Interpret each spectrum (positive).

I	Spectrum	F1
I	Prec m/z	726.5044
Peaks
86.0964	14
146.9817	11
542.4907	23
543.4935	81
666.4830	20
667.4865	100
Ion formula probably C38H74NNaO8P+. Observed at 412 s. Energy setting: 21.
Assigned peaks: 86.0964 C5H12N+ | 146.9817 C2H5NaO4P+ | 542.4907 C34H65NNaO2+ (C4H9O6P lost) | 666.4830 C36H70NNaO6P+ (C2H4O2 lost)

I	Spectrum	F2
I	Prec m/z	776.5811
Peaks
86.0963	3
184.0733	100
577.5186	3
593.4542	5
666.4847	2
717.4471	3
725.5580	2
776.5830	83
Tentatively the lipid PC 34:1;O (C42H82NO9P, [M+H]+). Observed at 410 s. Energy setting: 21.
Assigned peaks: 184.0733 C5H15NO4P+ | 593.4542 C32H66O7P+ (C10H17NO2 lost) | 776.5830 precursor

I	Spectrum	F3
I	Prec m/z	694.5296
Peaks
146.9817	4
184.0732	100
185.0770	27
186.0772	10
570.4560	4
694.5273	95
Lipid PC 29:0 (C37H74NO8P, [M+H]+); chains and positions are not fixed. What was isolated is the M+2 isotope of that ion. Observed at 405 s. Energy setting: 21.

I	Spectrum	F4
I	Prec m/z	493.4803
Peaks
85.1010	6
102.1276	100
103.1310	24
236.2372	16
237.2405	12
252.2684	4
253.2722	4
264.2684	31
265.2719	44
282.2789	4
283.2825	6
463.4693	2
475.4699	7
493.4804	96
Probably Cer 32:1;O2, C32H63NO3, as [M+H-H2O]+. What was isolated is the M+1 isotope of that ion. The spectrum may be mixed. Observed at 414 s. Energy setting: 21.

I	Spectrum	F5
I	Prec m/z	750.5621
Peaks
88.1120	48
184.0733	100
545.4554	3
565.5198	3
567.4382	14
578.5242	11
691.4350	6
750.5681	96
Formula candidates: C38H82NNaO9P+ 0.24. Observed at 405 s. Energy setting: 21.

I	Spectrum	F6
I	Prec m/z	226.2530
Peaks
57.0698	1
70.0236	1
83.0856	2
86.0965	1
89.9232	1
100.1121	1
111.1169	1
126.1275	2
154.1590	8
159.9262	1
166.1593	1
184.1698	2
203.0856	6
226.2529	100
Ion formula probably C15H32N+. Observed at 404 s. Energy setting: 21.
Assigned peaks: 57.0698 C4H9+ (C11H23N lost) | 83.0856 C6H11+ (C9H21N lost) | 86.0965 C5H12N+ (C10H20 lost) | 100.1121 C6H14N+ (C9H18 lost) | 111.1169 C8H15+ (C7H17N lost) | 126.1275 C8H16N+ (C7H16 lost) | 154.1590 C10H20N+ (C5H12 lost) | 226.2529 precursor

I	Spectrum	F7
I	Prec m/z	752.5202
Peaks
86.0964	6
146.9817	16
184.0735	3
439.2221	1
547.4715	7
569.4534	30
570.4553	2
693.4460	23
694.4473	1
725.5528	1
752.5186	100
C40H76NNaO8P+; most likely C40H76NO8P as [M+Na]+. No structure assigned. Class: Glycerophospholipids. Observed at 411 s. Energy setting: 21.
Assigned peaks: 86.0964 C5H12N+ | 146.9817 C2H5NaO4P+ | 547.4715 C35H63O4+ | 693.4460 C37H67NaO8P+ (C3H9N lost) | 752.5186 precursor

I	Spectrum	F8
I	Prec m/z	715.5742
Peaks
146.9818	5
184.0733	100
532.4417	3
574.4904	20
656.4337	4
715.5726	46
Probably SM 35:2;O2, C40H79N2O6P, as [M+H]+. Observed at 406 s. Energy setting: 21.
Assigned peaks: 184.0733 C5H15NO4P+ | 715.5726 precursor

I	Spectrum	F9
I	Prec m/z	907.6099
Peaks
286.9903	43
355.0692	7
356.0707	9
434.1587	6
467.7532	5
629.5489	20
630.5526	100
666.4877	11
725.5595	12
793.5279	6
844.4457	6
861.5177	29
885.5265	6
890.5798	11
Composition C47H89NO13P+; not identified further. What was isolated is the M+1 isotope of that ion. Observed at 411 s. Energy setting: 21.

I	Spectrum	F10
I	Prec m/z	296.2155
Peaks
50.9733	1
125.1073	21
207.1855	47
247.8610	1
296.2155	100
Formula candidates: C16H30N3S+ 0.72. Top candidate: [M+H]+ of C16H29N3S. Under C16H30N3S+: peaks explained: 207.1855 C13H23N2+, 125.1073 C7H13N2+. Observed at 415 s. Energy setting: 21.

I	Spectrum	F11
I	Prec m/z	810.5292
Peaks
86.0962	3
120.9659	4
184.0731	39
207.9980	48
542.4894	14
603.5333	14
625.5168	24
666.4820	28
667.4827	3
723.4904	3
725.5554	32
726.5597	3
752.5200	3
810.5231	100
C44H77NO10P+; most likely C44H76NO10P as [M+H]+. No structure assigned. This scan alone may not settle the call. Observed at 412 s. Energy setting: 21.
Assigned peaks: 86.0962 C5H12N+ | 184.0731 C5H15NO4P+ | 603.5333 C39H71O4+ | 810.5231 precursor

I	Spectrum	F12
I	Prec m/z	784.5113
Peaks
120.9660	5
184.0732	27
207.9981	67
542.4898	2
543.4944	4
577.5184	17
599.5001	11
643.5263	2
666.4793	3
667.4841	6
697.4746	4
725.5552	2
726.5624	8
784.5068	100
C40H76NNaO10P+; most likely C40H76NO10P as [M+Na]+. No structure assigned. Observed at 409 s. Energy setting: 21.
Assigned peaks: 207.9981 C3H8NNaO6P+ | 577.5184 C37H69O4+ | 599.5001 C37H68NaO4+ (C3H8NO6P lost) | 784.5068 precursor

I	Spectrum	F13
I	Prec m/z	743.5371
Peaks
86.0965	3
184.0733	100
Ion formula probably C39H78NNaO8P+. What was isolated is the M+1 isotope of that ion. Observed at 412 s. Energy setting: 21.

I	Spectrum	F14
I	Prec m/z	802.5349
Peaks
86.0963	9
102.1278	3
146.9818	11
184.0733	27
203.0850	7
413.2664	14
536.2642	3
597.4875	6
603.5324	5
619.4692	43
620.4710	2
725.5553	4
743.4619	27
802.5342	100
Precursor loses C3H9N to 743.4619. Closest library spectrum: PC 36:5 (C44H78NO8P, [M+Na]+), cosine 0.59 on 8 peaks; too weak to name it. Observed at 415 s. Energy setting: 21.

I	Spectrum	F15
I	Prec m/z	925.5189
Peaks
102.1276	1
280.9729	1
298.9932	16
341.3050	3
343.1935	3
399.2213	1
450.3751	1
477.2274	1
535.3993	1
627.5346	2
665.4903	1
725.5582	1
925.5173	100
Probably PI 38:4, C47H83O13P, as [M+K]+. This ion alone may not settle the call. Observed at 405 s. Energy setting: 21.
Assigned peaks: 298.9932 C6H13KO9P+ | 341.3050 C21H41O3+ | 477.2274 C29H33O6+ | 535.3993 C32H55O6+ | 627.5346 C41H71O4+ | 925.5173 precursor

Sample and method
Sample origin: Homo sapiens; human cytomegalovirus
Acquired on: Thermo Orbitrap Exploris 240
Study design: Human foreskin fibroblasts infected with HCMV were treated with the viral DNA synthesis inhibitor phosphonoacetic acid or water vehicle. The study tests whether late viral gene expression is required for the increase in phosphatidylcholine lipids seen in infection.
Time: 72 hours post infection
Method: positive mode, reversed phase C18
Treatment: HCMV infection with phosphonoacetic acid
Dose: 100 ug/mL
Material: cultured primary fibroblast cells
Strain: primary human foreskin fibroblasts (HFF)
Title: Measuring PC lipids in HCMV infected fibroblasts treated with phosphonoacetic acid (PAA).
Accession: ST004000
